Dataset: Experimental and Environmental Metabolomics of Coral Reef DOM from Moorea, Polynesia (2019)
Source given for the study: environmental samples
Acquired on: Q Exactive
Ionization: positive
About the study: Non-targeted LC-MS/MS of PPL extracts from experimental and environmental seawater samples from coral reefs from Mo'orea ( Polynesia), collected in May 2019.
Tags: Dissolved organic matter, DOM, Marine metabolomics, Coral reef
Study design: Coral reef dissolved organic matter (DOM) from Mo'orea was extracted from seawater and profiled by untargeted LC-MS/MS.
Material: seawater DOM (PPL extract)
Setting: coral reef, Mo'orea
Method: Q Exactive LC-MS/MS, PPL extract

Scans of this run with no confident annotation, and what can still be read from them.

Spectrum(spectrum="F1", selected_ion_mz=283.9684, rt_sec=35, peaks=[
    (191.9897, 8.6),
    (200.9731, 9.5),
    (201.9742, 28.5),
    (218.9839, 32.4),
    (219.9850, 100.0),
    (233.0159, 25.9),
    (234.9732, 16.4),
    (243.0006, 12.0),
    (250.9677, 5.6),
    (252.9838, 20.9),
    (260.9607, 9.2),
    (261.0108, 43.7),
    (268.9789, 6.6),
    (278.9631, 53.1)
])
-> Reads as inorganic or metal-containing ion.

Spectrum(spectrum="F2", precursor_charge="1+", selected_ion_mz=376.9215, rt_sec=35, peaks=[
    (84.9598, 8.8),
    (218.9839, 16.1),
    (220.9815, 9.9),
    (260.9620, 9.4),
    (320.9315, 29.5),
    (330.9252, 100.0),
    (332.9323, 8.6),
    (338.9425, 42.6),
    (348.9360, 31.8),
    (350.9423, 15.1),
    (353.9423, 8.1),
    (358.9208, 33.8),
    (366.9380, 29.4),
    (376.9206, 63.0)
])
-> Reads as inorganic or metal-containing ion.

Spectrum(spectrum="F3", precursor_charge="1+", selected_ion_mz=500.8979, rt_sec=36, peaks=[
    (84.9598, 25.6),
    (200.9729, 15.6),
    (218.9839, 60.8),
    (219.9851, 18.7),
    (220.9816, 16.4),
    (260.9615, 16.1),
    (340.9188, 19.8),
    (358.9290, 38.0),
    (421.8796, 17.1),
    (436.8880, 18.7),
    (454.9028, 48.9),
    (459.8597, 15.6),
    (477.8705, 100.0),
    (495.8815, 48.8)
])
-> Reads as inorganic or metal-containing ion.

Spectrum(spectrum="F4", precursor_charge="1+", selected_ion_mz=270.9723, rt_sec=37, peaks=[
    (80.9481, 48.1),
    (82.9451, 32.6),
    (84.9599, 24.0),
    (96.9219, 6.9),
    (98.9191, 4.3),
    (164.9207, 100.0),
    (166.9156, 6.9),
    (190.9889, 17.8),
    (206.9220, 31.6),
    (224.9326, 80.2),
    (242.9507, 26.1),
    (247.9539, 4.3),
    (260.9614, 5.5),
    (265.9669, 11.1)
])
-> Reads as inorganic or metal-containing ion.

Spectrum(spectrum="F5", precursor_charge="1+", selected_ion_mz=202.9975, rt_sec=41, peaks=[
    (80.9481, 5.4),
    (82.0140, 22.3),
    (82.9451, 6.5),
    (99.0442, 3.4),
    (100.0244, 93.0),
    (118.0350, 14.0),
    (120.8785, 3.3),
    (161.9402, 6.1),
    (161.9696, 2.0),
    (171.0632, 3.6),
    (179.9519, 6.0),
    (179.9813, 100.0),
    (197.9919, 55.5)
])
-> Reads as magnesium adduct ion (MgC4H7N2O4S+).

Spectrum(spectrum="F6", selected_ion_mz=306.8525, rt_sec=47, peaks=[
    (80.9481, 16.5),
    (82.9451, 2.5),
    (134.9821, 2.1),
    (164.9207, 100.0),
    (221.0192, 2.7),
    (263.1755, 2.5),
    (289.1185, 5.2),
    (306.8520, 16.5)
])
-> Reads as inorganic or metal-containing ion.

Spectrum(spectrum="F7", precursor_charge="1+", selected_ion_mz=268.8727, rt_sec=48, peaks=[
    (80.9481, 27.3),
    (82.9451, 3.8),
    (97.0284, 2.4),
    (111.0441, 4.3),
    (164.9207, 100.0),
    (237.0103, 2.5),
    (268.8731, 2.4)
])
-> Reads as inorganic or metal-containing ion.

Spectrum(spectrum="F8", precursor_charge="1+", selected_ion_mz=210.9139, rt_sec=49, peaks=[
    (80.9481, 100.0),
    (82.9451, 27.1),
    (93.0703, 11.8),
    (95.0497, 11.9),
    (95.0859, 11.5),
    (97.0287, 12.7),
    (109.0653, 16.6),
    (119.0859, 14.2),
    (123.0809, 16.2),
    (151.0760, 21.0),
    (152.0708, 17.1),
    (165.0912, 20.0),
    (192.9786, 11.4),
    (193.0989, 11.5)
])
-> Not annotated.
